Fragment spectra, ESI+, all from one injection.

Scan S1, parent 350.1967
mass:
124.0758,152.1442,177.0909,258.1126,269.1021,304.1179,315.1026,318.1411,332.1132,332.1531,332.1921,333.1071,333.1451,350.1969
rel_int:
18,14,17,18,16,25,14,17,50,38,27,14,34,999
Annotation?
Best ion formula, uncertain: C19H28NO5+. A better scan would help confirm this. RT 186 s.

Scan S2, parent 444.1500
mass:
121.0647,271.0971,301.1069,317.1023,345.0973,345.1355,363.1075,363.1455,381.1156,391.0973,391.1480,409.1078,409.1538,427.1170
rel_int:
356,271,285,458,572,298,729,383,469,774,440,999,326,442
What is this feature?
The ion is C19H26NO11+. Confidence 1.00. RT 187 s.
Peak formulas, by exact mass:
391.1480 = C16H25NO10+•
363.1075 = C18H19O8+ loss of CH7NO3
345.0973 = C18H17O7+ loss of CH9NO4
317.1023 = C17H17O6+
301.1069 = C17H17O5+
271.0971 = C16H15O4+
121.0647 = C8H9O+

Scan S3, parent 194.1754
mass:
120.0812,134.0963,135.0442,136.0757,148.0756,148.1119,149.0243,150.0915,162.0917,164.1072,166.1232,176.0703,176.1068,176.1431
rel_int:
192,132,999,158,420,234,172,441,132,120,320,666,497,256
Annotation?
Formula: undetermined. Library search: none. RT 187 s.

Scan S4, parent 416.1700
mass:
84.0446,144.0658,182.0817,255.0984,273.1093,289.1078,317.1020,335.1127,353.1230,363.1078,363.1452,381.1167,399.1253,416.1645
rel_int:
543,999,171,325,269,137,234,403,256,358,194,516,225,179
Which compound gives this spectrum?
Small ions: 144.0658 C6H10NO3+, 84.0446 C4H6NO+. Commonly read as 84.0446 (glutamate or glutamine fragment), though other structures fit. Formula: undetermined. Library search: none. RT 187 s.

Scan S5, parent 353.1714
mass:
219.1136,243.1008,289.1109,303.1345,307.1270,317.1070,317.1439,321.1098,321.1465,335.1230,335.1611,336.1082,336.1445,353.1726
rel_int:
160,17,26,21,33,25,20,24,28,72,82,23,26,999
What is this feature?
Losses from the precursor: NH3 to 336.1445, H2O to 335.1611. Formula: undetermined. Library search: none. RT 188 s.

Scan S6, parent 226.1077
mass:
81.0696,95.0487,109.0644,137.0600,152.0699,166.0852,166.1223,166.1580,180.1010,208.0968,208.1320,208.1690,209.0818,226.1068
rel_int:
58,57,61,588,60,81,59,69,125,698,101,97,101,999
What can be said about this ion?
Ion C11H16NO4+, likely [M+H]+ of C11H15NO4; structure open. Confidence 0.87. RT 189 s.
Peak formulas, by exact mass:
226.1068 = C11H16NO4+ (precursor)
209.0818 = C11H13O4+ loss of NH3
208.0968 = C11H14NO3+ loss of H2O
152.0699 = C8H10NO2+ loss of C3H6O2
137.0600 = C8H9O2+ loss of C3H7NO2
109.0644 = C7H9O+
95.0487 = C6H7O+
81.0696 = C6H9+

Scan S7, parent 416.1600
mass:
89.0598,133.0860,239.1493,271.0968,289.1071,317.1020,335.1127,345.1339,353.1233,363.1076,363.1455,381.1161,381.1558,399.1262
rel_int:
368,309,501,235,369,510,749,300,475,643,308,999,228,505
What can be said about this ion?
Small ions: 133.0860 C6H13O3+, 89.0598 C4H9O2+. Commonly read as 133.0860 (polyethylene glycol unit), 89.0598 (polyethylene glycol unit), though other structures fit. Formula: undetermined. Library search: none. RT 192 s.

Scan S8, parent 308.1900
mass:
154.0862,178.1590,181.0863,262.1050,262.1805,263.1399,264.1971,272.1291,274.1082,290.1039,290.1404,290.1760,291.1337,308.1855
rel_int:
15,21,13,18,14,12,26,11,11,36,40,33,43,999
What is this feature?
Formula: undetermined. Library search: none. RT 193 s.

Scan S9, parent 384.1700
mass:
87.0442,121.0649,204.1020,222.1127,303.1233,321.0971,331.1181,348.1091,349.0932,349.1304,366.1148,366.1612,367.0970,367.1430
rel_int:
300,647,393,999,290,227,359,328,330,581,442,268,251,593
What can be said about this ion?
Losses from the precursor: NH3 to 367.1430. Small ions: 121.0649 C8H9O+, 87.0442 C4H7O2+. Formula: undetermined. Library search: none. RT 193 s.

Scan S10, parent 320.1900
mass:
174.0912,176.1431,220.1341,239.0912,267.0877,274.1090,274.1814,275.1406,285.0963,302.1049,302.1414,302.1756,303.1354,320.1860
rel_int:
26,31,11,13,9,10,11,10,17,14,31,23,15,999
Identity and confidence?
Formula: undetermined. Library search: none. RT 193 s.

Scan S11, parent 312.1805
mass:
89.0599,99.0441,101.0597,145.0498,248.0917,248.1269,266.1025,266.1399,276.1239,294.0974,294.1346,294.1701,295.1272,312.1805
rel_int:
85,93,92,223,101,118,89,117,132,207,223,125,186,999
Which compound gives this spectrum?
Best ion formula, uncertain: C16H26NO5+. Confidence 0.86. RT 194 s.
Peak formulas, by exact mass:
312.1805 = C16H26NO5+ (precursor)
294.1701 = C16H24NO4+ loss of H2O
266.1399 = C14H20NO4+ loss of C2H6O
145.0498 = C6H9O4+
101.0597 = C5H9O2+
99.0441 = C5H7O2+
89.0599 = C4H9O2+

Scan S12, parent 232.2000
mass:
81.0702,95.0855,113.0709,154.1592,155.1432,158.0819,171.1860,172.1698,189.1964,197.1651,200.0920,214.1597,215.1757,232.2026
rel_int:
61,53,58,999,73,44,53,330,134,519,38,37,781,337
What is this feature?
Best ion formula, uncertain: C11H26N3O2+. Confidence 0.79. RT 195 s.
Peak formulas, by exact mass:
232.2026 = C11H26N3O2+ (precursor)
215.1757 = C11H23N2O2+ loss of NH3
197.1651 = C11H21N2O+ loss of H2O + NH3
189.1964 = C10H25N2O+ loss of HNCO
172.1698 = C10H22NO+ loss of CH4N2O
171.1860 = C10H23N2+ loss of CH3NO2
155.1432 = C10H19O+ loss of CH7N3O
154.1592 = C10H20N+ loss of CH6N2O2
113.0709 = C5H9N2O+
95.0855 = C7H11+
81.0702 = C6H9+

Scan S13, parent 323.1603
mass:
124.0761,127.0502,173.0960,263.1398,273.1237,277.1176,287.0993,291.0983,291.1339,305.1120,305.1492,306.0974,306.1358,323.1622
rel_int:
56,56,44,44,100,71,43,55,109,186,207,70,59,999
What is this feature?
Best ion formula, uncertain: C16H23N2O5+. Confidence 0.81. RT 195 s.
Peak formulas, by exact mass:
323.1622 = C16H23N2O5+ (precursor)
305.1492 = C16H21N2O4+ loss of H2O
291.1339 = C15H19N2O4+ loss of CH4O
273.1237 = C15H17N2O3+ loss of CH6O2
263.1398 = C14H19N2O3+ loss of C2H4O2
173.0960 = C12H13O+
127.0502 = C5H7N2O2+
124.0761 = C7H10NO+

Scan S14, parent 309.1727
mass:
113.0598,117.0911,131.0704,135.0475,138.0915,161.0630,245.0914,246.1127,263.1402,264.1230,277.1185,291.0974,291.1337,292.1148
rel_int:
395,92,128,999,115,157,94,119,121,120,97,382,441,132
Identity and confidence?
Small ions: 138.0915 C8H12NO+, 131.0704 C6H11O3+, 117.0911 C6H13O2+. Formula: undetermined. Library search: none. RT 196 s.

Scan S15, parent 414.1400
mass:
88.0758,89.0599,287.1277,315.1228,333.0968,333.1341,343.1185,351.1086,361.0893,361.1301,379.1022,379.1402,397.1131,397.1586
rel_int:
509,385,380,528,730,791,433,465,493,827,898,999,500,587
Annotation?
The ion is C18H24NO10+. Confidence 0.98. RT 196 s.
Peak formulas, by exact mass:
397.1131 = C18H21O10+ loss of NH3
379.1022 = C18H19O9+ loss of H2O + NH3
351.1086 = C17H19O8+ loss of CH5NO2
333.0968 = C17H17O7+ loss of CH7NO3
287.1277 = C17H19O4+
89.0599 = C4H9O2+

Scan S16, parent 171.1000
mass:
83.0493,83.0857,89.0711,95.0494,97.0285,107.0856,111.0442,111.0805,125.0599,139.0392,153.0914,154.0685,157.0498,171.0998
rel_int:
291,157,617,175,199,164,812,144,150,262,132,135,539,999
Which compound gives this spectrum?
Small ions: 153.0914 C9H13O2+, 125.0599 C7H9O2+, 111.0805 C7H11O+, 111.0442 C6H7O2+, 107.0856 C8H11+, 97.0285 C5H5O2+, 95.0494 C6H7O+, 83.0857 C6H11+, 83.0493 C5H7O+. Formula: undetermined. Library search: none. RT 197 s.

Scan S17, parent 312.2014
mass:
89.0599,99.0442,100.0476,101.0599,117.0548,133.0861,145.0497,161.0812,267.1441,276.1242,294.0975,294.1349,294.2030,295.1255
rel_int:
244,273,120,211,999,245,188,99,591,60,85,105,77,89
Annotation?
Ion C13H30NO7+, likely [M+NH4]+ of C13H26O7; structure open. Confidence 0.75. RT 198 s.
Peak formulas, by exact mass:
267.1441 = C11H23O7+ loss of C2H7N
161.0812 = C7H13O4+
145.0497 = C6H9O4+
133.0861 = C6H13O3+
117.0548 = C5H9O3+
101.0599 = C5H9O2+
99.0442 = C5H7O2+
89.0599 = C4H9O2+

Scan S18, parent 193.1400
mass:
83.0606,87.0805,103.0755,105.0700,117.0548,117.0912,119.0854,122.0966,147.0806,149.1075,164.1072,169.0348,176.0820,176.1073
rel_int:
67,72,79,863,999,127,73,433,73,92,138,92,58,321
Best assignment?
Formula: undetermined. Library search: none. RT 199 s.

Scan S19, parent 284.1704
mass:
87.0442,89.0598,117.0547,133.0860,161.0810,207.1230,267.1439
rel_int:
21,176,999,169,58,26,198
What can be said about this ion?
[M+NH4]+ of C11H22O7; best candidate, uncertain: COC(=O)COCCOCCOCCOCCO. Class: Carboxylic acids and derivatives. Confidence 0.69. RT 199 s.
Structure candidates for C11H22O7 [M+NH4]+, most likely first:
COC(=O)COCCOCCOCCOCCO, p=0.69
none of these, p=0.31
Peak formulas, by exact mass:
267.1439 = C11H23O7+ loss of NH3
133.0860 = C6H13O3+
117.0547 = C5H9O3+
89.0598 = C4H9O2+

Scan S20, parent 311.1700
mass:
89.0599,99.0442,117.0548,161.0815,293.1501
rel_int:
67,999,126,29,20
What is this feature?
Ion C13H27O8+, likely [M+H]+ of C13H26O8; structure open. Confidence 0.88. RT 200 s.
Structure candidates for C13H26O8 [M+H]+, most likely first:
O=C(O)CCOCCOCCOCCOCCOCCO, p=0.18
O=C(CCOCCOCCOCCOCCO)OCCO (in silico), p=0.08
O=C(CCOCCOCCOCCO)OCCOCCO (in silico), p=0.03
none of these, p=0.71
Peak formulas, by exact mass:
117.0548 = C5H9O3+
99.0442 = C5H7O2+
89.0599 = C4H9O2+

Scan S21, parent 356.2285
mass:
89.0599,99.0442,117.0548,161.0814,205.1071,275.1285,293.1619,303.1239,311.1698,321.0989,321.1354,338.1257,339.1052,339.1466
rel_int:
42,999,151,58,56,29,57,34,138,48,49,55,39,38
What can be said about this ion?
Best ion formula, uncertain: C15H34NO8+. The call may need more than this one scan. Confidence 0.78. RT 200 s.
Peak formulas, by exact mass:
311.1698 = C13H27O8+ loss of C2H7N
161.0814 = C7H13O4+
117.0548 = C5H9O3+
99.0442 = C5H7O2+
89.0599 = C4H9O2+

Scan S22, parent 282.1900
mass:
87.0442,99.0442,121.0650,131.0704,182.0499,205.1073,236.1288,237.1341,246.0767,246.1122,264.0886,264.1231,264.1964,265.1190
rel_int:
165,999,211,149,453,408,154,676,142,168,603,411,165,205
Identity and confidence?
Small ions: 121.0650 C8H9O+. Formula: undetermined. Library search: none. RT 201 s.

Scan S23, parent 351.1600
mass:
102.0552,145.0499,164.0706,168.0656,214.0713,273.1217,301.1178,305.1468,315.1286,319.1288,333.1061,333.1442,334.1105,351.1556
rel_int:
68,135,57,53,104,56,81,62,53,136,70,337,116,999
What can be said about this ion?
Reads as calcium adduct ion (CaC16H27N2O4+). Confidence 0.53. RT 202 s.

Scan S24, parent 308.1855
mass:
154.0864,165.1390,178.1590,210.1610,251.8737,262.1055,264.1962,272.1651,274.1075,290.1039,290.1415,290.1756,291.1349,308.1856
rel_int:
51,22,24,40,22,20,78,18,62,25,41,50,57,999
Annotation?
Best ion formula, uncertain: C17H26NO4+. A better scan would help confirm this. Confidence 0.88. RT 203 s.
Peak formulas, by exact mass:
308.1856 = C17H26NO4+ (precursor)
290.1756 = C17H24NO3+ loss of H2O
272.1651 = C17H22NO2+ loss of 2 H2O
264.1962 = C16H26NO2+ loss of CO2
178.1590 = C12H20N+
154.0864 = C8H12NO2+

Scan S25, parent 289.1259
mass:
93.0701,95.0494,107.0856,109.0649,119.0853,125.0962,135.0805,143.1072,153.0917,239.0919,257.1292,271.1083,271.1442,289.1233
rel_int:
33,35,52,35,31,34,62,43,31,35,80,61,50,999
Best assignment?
Small ions: 153.0917 C9H13O2+, 143.1072 C8H15O2+, 135.0805 C9H11O+, 125.0962 C8H13O+, 119.0853 C9H11+, 109.0649 C7H9O+, 107.0856 C8H11+, 95.0494 C6H7O+, 93.0701 C7H9+. Formula: undetermined. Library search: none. RT 203 s.

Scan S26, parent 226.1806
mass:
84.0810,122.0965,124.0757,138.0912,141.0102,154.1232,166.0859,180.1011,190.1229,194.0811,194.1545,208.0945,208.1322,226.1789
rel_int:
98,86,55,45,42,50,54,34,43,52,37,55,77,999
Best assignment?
Losses from the precursor: CH4O to 194.1545. Small ions: 154.1232 C9H16NO+, 138.0912 C8H12NO+, 124.0757 C7H10NO+, 122.0965 C8H12N+, 84.0810 C5H10N+. Commonly read as 84.0810 (lysine or pipecolate immonium), though other structures fit. Formula: undetermined. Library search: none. RT 205 s.

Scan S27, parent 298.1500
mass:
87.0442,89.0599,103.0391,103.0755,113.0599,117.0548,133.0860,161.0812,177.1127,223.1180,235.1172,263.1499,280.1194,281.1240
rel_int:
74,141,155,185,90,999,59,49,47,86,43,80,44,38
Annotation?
[M+NH4]+ of C11H20O8; best candidate, uncertain: COC(=O)COCCOCCOCCOCC(=O)O. Class: Carboxylic acids and derivatives. Confidence 0.55. RT 205 s.
Structure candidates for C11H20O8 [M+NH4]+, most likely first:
COC(=O)COCCOCCOCCOCC(=O)O, p=0.55
none of these, p=0.45
Peak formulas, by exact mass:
235.1172 = C10H19O6+ loss of CH5NO2
223.1180 = C9H19O6+ loss of C2H5NO2
177.1127 = C8H17O4+
161.0812 = C7H13O4+
133.0860 = C6H13O3+
117.0548 = C5H9O3+
113.0599 = C6H9O2+
103.0755 = C5H11O2+
103.0391 = C4H7O3+
89.0599 = C4H9O2+
87.0442 = C4H7O2+

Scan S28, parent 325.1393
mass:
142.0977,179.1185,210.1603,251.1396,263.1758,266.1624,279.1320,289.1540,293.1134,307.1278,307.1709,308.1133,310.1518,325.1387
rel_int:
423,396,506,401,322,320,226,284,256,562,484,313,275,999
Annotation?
Best ion formula, uncertain: C15H21N2O6+. A better scan would help confirm this. RT 206 s.

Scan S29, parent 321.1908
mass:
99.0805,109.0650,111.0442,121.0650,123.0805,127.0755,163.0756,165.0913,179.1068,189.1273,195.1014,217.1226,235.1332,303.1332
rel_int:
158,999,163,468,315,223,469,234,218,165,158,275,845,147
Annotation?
Ranked ion formulas (unconfirmed): C15H29O7+ (score 0.73, explains 84%). Top candidate: [M+H]+ of C15H28O7. Under C15H29O7+: fragments: 235.1332 C14H19O3+, 217.1226 C14H17O2+, 189.1273 C13H17O+, 165.0913 C10H13O2+, 163.0756 C10H11O2+, 127.0755 C7H11O2+, 123.0805 C8H11O+, 121.0650 C8H9O+, 111.0442 C6H7O2+, 109.0650 C7H9O+, 99.0805 C6H11O+. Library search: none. RT 207 s.

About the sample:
Source given for the study: environmental samples
MS platform: Q Exactive
This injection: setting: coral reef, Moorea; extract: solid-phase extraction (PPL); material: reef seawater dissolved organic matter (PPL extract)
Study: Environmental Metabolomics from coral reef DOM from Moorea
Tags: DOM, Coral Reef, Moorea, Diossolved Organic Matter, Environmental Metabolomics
